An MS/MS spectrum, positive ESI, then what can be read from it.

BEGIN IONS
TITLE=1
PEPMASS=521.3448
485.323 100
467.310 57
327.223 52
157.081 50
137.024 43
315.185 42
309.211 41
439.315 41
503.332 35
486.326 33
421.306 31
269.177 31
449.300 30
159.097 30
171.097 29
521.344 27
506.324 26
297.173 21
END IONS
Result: Precursor loses H2O to 503.332, 2 H2O to 485.323, 3 H2O to 467.310. Eluted at 3.9 min.

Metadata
Source given for the study: Several mushrooms species
MS platform: impact HD
Material: mushroom fruiting body tissue
Setting: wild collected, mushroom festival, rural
Extract: methanol
Project: Mount Pisgah Mushrooms 2019 Samples
